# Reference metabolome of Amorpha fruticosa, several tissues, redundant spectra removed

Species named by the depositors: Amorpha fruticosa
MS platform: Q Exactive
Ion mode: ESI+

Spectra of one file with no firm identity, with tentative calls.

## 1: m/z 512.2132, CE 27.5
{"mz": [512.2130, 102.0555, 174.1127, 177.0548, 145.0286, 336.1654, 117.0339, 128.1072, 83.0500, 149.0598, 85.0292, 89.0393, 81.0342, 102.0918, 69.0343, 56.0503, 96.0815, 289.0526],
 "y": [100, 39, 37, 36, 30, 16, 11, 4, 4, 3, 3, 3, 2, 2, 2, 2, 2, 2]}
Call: Tentative composition C24H34NO11+.
Fragment ions: m/z 56.0503 C3H6N+; m/z 69.0343 C4H5O+; m/z 81.0342 C5H5O+; m/z 83.0500 C5H7O+; m/z 85.0292 C4H5O2+; m/z 89.0393 C7H5+; m/z 96.0815 C6H10N+; m/z 102.0555 C4H8NO2+; m/z 102.0918 C5H12NO+; m/z 117.0339 C8H5O+; m/z 128.1072 C7H14NO+; m/z 145.0286 C9H5O2+; m/z 149.0598 C9H9O2+; m/z 174.1127 C8H16NO3+; m/z 177.0548 C10H9O3+; m/z 336.1654 C14H26NO8+ (C10H8O3 lost); m/z 512.2130 precursor
Chance of each structure for C24H30O11 [M+NH4]+: COc1cc(C=CC(=O)OCC2OC(OCCC(O)C3C=CC(=O)C3)C(O)C(O)C2O)ccc1O (10%); not listed (90%)

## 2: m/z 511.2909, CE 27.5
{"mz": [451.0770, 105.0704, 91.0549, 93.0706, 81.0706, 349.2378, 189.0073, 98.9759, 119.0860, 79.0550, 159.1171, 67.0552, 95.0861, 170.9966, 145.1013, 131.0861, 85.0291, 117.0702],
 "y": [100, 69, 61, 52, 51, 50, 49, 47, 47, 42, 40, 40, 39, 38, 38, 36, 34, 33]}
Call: Tentative composition C27H43O9+.
Fragment ions: m/z 67.0552 C5H7+; m/z 79.0550 C6H7+; m/z 81.0706 C6H9+; m/z 85.0291 C4H5O2+; m/z 91.0549 C7H7+; m/z 93.0706 C7H9+; m/z 95.0861 C7H11+; m/z 105.0704 C8H9+; m/z 117.0702 C9H9+; m/z 119.0860 C9H11+; m/z 131.0861 C10H11+; m/z 145.1013 C11H13+; m/z 159.1171 C12H15+; m/z 349.2378 C21H33O4+ (C6H10O5 lost)

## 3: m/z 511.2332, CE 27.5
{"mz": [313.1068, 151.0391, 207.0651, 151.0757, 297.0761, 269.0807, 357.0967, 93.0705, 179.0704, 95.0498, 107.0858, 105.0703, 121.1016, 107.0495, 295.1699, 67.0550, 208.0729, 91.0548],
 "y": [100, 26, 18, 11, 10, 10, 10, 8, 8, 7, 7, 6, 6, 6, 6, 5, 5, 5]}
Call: Tentative composition C29H35O8+.
Fragment ions: m/z 67.0550 C5H7+; m/z 91.0548 C7H7+; m/z 93.0705 C7H9+; m/z 95.0498 C6H7O+; m/z 105.0703 C8H9+; m/z 107.0495 C7H7O+; m/z 107.0858 C8H11+; m/z 121.1016 C9H13+; m/z 151.0391 C8H7O3+; m/z 151.0757 C9H11O2+; m/z 179.0704 C10H11O3+; m/z 207.0651 C11H11O4+; m/z 269.0807 C16H13O4+; m/z 295.1699 C20H23O2+; m/z 297.0761 C17H13O5+; m/z 313.1068 C18H17O5+ (C11H18O3 lost); m/z 357.0967 C19H17O7+ (C10H18O lost)

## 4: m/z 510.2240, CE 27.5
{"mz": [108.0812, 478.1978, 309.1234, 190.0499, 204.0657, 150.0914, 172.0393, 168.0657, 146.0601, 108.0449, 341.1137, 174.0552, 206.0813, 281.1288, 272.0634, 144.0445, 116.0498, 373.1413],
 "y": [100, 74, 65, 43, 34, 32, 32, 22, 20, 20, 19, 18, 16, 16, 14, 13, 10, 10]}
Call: Tentative composition C27H32N3O7+.
Fragment ions: m/z 108.0449 C6H6NO+; m/z 108.0812 C7H10N+; m/z 116.0498 C8H6N+; m/z 144.0445 C9H6NO+; m/z 146.0601 C9H8NO+; m/z 150.0914 C9H12NO+; m/z 168.0657 C8H10NO3+; m/z 172.0393 C10H6NO2+; m/z 174.0552 C10H8NO2+; m/z 190.0499 C10H8NO3+; m/z 204.0657 C11H10NO3+; m/z 206.0813 C11H12NO3+; m/z 272.0634 C10H12N2O7+•; m/z 281.1288 C17H17N2O2+; m/z 309.1234 C18H17N2O3+; m/z 341.1137 C18H17N2O5+ (C9H15NO2 lost); m/z 478.1978 C26H28N3O6+ (CH4O lost)

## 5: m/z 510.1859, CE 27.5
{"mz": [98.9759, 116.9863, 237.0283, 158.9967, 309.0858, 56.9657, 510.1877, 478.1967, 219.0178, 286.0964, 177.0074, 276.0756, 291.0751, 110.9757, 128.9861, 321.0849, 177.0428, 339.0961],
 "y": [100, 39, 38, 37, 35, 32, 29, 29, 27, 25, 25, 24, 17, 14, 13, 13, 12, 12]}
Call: Formula: undetermined. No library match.

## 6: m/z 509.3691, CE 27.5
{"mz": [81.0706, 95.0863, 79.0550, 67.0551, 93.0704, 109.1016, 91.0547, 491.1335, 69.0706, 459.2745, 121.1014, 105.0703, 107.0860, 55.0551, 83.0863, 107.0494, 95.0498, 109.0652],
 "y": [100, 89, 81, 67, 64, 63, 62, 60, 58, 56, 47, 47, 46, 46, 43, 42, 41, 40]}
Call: Fragments with one fitting formula: 121.1014 C9H13+, 109.1016 C8H13+, 109.0652 C7H9O+, 107.0860 C8H11+, 107.0494 C7H7O+, 105.0703 C8H9+, 95.0498 C6H7O+, 93.0704 C7H9+, 91.0547 C7H7+. Commonly read as 91.0547 (benzyl or tropylium), though other structures fit. Formula: undetermined. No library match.

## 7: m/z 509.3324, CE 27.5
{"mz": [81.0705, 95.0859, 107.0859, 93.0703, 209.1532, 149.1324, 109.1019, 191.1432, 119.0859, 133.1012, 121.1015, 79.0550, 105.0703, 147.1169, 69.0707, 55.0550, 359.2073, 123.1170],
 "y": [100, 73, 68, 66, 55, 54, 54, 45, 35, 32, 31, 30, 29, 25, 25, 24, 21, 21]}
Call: Fragments with one fitting formula: 149.1324 C11H17+, 147.1169 C11H15+, 133.1012 C10H13+, 123.1170 C9H15+, 121.1015 C9H13+, 119.0859 C9H11+, 107.0859 C8H11+, 105.0703 C8H9+, 95.0859 C7H11+, 93.0703 C7H9+. Formula: undetermined. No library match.

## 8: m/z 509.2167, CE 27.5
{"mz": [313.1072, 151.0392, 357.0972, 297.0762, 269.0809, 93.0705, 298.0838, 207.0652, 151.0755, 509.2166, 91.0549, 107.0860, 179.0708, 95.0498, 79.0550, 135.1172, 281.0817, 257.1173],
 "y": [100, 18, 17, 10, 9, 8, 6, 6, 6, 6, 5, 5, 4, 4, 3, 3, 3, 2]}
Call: Fragments with one fitting formula: 151.0755 C9H11O2+, 107.0860 C8H11+. Formula: undetermined. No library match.

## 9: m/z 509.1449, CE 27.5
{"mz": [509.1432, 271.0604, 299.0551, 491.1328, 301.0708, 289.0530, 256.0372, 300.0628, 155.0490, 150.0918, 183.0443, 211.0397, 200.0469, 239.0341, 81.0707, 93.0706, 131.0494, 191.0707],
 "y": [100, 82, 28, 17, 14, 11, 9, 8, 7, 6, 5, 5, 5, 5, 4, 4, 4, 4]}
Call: Tentatively COc1ccc(-c2coc3c4c(ccc3c2=O)OC(c2cc(OC)c(O)c(OC)c2)C(CO)O4)cc1O or a related isomer (C27H24O10, [M+H]+). Class: Isoflavonoids.
Fragment ions: m/z 81.0707 C6H9+; m/z 93.0706 C7H9+; m/z 131.0494 C9H7O+; m/z 155.0490 C11H7O+; m/z 183.0443 C12H7O2+; m/z 191.0707 C11H11O3+; m/z 211.0397 C13H7O3+; m/z 256.0372 C14H8O5+•; m/z 271.0604 C15H11O5+; m/z 299.0551 C16H11O6+; m/z 301.0708 C16H13O6+; m/z 509.1432 precursor

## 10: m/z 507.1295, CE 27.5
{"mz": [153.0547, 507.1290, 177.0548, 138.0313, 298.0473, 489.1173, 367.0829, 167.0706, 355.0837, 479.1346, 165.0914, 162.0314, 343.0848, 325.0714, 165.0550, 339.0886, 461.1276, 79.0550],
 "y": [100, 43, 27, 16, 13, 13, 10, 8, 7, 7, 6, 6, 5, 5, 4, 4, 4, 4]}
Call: Fragments with one fitting formula: 167.0706 C9H11O3+, 165.0914 C10H13O2+, 153.0547 C8H9O3+. Formula candidates: C28H19N4O6+ (87% of fragment height). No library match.

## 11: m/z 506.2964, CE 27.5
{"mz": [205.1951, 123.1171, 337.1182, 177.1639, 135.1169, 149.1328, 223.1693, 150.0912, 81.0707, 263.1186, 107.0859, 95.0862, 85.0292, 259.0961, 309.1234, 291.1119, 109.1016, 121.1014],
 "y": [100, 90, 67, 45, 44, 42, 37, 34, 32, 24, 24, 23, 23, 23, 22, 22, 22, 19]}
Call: Tentative composition C24H44NO10+.
Fragment ions: m/z 81.0707 C6H9+; m/z 85.0292 C4H5O2+; m/z 95.0862 C7H11+; m/z 107.0859 C8H11+; m/z 109.1016 C8H13+; m/z 121.1014 C9H13+; m/z 123.1171 C9H15+; m/z 135.1169 C10H15+; m/z 149.1328 C11H17+; m/z 150.0912 C9H12NO+; m/z 177.1639 C13H21+; m/z 205.1951 C15H25+; m/z 223.1693 C14H23O2+; m/z 259.0961 C15H15O4+

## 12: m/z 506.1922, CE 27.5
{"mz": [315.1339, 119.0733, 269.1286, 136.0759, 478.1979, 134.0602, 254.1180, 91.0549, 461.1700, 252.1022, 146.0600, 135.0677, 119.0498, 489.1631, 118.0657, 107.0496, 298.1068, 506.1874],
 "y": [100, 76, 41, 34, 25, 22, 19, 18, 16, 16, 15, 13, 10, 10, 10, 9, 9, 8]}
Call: Tentative composition C27H28N3O7+. Class: Carboxylic acids and derivatives.
Fragment ions: m/z 91.0549 C7H7+; m/z 107.0496 C7H7O+; m/z 118.0657 C8H8N+; m/z 119.0498 C8H7O+; m/z 119.0733 C8H9N+•; m/z 134.0602 C8H8NO+; m/z 135.0677 C8H9NO+•; m/z 136.0759 C8H10NO+; m/z 146.0600 C9H8NO+; m/z 252.1022 C16H14NO2+; m/z 254.1180 C16H16NO2+; m/z 269.1286 C16H17N2O2+; m/z 315.1339 C17H19N2O4+ (C10H9NO3 lost); m/z 461.1700 C26H25N2O6+ (CH3NO lost); m/z 478.1979 C26H28N3O6+ (CO lost); m/z 506.1874 precursor
Chance of each structure for C27H27N3O7 [M+H]+: NC1Cc2ccc(O)c(c2)Oc2ccc(cc2)CC(C(=O)O)NC(=O)C(Cc2ccc(O)cc2)NC1=O (in silico) (12%); not listed (88%)

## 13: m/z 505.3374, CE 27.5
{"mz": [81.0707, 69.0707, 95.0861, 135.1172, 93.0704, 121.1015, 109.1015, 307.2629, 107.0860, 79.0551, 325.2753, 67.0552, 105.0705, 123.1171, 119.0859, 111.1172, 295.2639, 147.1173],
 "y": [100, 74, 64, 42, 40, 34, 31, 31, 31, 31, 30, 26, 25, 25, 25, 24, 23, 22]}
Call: Losses from the precursor: C6H12O6 to 325.2753. Fragments with one fitting formula: 147.1173 C11H15+, 135.1172 C10H15+, 123.1171 C9H15+, 121.1015 C9H13+, 119.0859 C9H11+, 111.1172 C8H15+, 109.1015 C8H13+, 107.0860 C8H11+, 105.0705 C8H9+, 95.0861 C7H11+, 93.0704 C7H9+. Formula: undetermined. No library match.

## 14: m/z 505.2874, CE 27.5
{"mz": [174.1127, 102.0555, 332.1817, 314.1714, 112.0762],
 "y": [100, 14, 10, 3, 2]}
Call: Fragments with one fitting formula: 174.1127 C8H16NO3+, 102.0555 C4H8NO2+. Formula candidates: C22H41N4O9+ (85% of fragment height). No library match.

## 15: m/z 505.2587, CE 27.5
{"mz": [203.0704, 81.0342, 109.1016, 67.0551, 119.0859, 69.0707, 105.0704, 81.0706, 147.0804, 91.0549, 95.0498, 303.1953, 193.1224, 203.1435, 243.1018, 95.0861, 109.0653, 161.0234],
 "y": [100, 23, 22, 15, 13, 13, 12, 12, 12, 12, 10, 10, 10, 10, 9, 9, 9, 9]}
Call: Likely formula C31H36O6 ([M+H]+, ion C31H37O6+).
Fragment ions: m/z 67.0551 C5H7+; m/z 69.0707 C5H9+; m/z 81.0342 C5H5O+; m/z 81.0706 C6H9+; m/z 91.0549 C7H7+; m/z 95.0498 C6H7O+; m/z 95.0861 C7H11+; m/z 105.0704 C8H9+; m/z 109.0653 C7H9O+; m/z 109.1016 C8H13+; m/z 119.0859 C9H11+; m/z 147.0804 C10H11O+; m/z 161.0234 C9H5O3+; m/z 193.1224 C12H17O2+; m/z 203.0704 C12H11O3+; m/z 203.1435 C14H19O+; m/z 243.1018 C15H15O3+; m/z 303.1953 C19H27O3+

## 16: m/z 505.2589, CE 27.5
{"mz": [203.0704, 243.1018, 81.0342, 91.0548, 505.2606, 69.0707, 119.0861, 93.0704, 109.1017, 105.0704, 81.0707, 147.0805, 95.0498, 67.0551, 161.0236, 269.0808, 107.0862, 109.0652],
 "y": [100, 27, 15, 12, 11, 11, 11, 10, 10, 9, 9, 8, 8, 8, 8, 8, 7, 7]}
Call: Likely formula C31H36O6 ([M+H]+, ion C31H37O6+).
Fragment ions: m/z 67.0551 C5H7+; m/z 69.0707 C5H9+; m/z 81.0342 C5H5O+; m/z 81.0707 C6H9+; m/z 91.0548 C7H7+; m/z 93.0704 C7H9+; m/z 95.0498 C6H7O+; m/z 105.0704 C8H9+; m/z 107.0862 C8H11+; m/z 109.0652 C7H9O+; m/z 109.1017 C8H13+; m/z 119.0861 C9H11+; m/z 147.0805 C10H11O+; m/z 161.0236 C9H5O3+; m/z 203.0704 C12H11O3+; m/z 243.1018 C15H15O3+; m/z 269.0808 C16H13O4+; m/z 505.2606 precursor

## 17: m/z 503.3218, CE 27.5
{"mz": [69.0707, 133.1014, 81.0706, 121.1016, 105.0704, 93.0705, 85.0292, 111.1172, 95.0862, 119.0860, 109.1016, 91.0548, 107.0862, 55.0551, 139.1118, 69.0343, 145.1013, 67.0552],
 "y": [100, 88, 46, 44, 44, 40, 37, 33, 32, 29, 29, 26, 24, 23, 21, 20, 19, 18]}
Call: Fragments with one fitting formula: 145.1013 C11H13+, 139.1118 C9H15O+, 133.1014 C10H13+, 121.1016 C9H13+, 119.0860 C9H11+, 111.1172 C8H15+, 109.1016 C8H13+, 107.0862 C8H11+, 105.0704 C8H9+, 91.0548 C7H7+. Commonly read as 91.0548 (benzyl or tropylium), though other structures fit. Formula: undetermined. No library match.

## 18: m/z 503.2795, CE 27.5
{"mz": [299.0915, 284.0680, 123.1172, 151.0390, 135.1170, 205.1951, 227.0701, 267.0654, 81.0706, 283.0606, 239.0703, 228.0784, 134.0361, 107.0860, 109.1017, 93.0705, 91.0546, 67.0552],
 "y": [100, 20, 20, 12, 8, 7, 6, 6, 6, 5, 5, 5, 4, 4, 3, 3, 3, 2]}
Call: Formula candidates: C32H39O5+ (90% of fragment height). Under C32H39O5+: fragment formulas: 299.0915 C17H15O5+, 283.0606 C16H11O5+, 267.0654 C16H11O4+, 239.0703 C15H11O3+, 227.0701 C14H11O3+, 205.1951 C15H25+, 151.0390 C8H7O3+, 135.1170 C10H15+, 123.1172 C9H15+, 81.0706 C6H9+. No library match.

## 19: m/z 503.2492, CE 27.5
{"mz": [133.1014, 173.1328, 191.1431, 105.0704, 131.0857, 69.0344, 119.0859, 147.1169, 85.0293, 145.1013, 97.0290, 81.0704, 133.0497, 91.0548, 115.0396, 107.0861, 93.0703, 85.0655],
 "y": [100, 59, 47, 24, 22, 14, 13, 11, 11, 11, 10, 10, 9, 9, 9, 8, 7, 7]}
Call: Likely formula C24H38O11 ([M+H]+, ion C24H39O11+). Class: Prenol lipids.
Fragment ions: m/z 69.0344 C4H5O+; m/z 81.0704 C6H9+; m/z 85.0293 C4H5O2+; m/z 85.0655 C5H9O+; m/z 91.0548 C7H7+; m/z 93.0703 C7H9+; m/z 97.0290 C5H5O2+; m/z 105.0704 C8H9+; m/z 107.0861 C8H11+; m/z 115.0396 C5H7O3+; m/z 119.0859 C9H11+; m/z 131.0857 C10H11+; m/z 133.0497 C5H9O4+; m/z 133.1014 C10H13+; m/z 145.1013 C11H13+; m/z 147.1169 C11H15+; m/z 173.1328 C13H17+; m/z 191.1431 C13H19O+

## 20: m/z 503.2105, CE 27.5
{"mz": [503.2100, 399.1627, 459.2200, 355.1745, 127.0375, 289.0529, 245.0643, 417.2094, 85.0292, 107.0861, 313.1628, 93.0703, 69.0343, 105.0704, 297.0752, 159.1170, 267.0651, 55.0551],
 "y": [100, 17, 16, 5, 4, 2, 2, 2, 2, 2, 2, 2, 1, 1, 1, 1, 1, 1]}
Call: Losses from the precursor: CO2 to 459.2200, C3H2O3 to 417.2094. Fragments with one fitting formula: 159.1170 C12H15+, 107.0861 C8H11+, 105.0704 C8H9+, 93.0703 C7H9+. Formula: undetermined. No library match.

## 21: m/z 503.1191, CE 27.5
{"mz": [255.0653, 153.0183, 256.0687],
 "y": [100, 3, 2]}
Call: Tentative composition C24H23O12+.
Fragment ions: m/z 255.0653 C15H11O4+
Chance of each structure for C24H22O12 [M+H]+: O=C(O)CC(=O)OCC1OC(Oc2cc(O)c3c(=O)c(-c4ccccc4)coc3c2)C(O)C(O)C1O (13%); Malonyldaidzin, O=C(O)CC(=O)OCC1OC(Oc2ccc3c(=O)c(-c4ccc(O)cc4)coc3c2)C(O)C(O)C1O (5%); O=C(O)CC(=O)OC1C(Oc2ccc3c(=O)c(-c4ccc(O)cc4)coc3c2)OC(CO)C(O)C1O (5%); O=C(O)CC(=O)Oc1ccc(-c2coc3cc(OC4OC(CO)C(O)C(O)C4O)ccc3c2=O)cc1 (3%); not listed (74%)

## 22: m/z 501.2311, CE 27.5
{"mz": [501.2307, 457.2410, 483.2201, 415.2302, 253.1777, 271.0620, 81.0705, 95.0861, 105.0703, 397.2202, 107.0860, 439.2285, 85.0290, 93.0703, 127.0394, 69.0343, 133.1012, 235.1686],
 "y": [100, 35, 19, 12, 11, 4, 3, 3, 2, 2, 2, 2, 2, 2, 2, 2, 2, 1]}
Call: Losses from the precursor: H2O to 483.2201, CO2 to 457.2410, C3H2O3 to 415.2302. Formula candidates: C22H38NaO11+ (75% of fragment height). Top candidate: [M+Na]+ of C22H38O11. Under C22H38NaO11+: peaks explained: 483.2201 C22H36NaO10+, 457.2410 C21H38NaO9+, 415.2302 C19H36NaO8+, 397.2202 C19H34NaO7+, 253.1777 C13H26NaO3+, 235.1686 C15H23O2+, 133.1012 C10H13+, 127.0394 C6H7O3+, 107.0860 C8H11+, 105.0703 C8H9+, 95.0861 C7H11+, 93.0703 C7H9+, 85.0290 C4H5O2+, 81.0705 C6H9+, 69.0343 C4H5O+. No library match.

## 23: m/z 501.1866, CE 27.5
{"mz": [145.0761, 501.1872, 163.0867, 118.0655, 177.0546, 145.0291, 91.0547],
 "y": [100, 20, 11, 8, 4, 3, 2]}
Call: Formula candidates: C25H29N2O9+ (92% of fragment height). Under C25H29N2O9+: main product ions: 177.0546 C10H9O3+, 163.0867 C9H11N2O+, 145.0761 C9H9N2+, 118.0655 C8H8N+. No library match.

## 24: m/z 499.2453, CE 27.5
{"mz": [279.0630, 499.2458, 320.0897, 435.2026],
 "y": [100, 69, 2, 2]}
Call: Formula candidates: C25H40O8P+ (87% of fragment height). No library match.

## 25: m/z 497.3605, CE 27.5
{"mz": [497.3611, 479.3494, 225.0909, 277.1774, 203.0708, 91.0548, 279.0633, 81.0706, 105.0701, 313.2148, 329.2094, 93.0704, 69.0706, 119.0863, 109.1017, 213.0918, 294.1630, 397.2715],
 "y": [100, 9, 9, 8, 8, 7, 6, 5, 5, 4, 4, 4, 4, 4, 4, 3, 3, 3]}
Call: Tentative composition C30H50NaO4+.
Fragment ions: m/z 69.0706 C5H9+; m/z 81.0706 C6H9+; m/z 91.0548 C7H7+; m/z 93.0704 C7H9+; m/z 105.0701 C8H9+; m/z 109.1017 C8H13+; m/z 119.0863 C9H11+; m/z 203.0708 C12H11O3+; m/z 213.0918 C14H13O2+; m/z 277.1774 C15H26NaO3+; m/z 313.2148 C19H30NaO2+ (C11H20O2 lost); m/z 329.2094 C19H30NaO3+ (C11H20O lost); m/z 397.2715 C24H38NaO3+ (C6H12O lost); m/z 479.3494 C30H48NaO3+ (H2O lost); m/z 497.3611 precursor
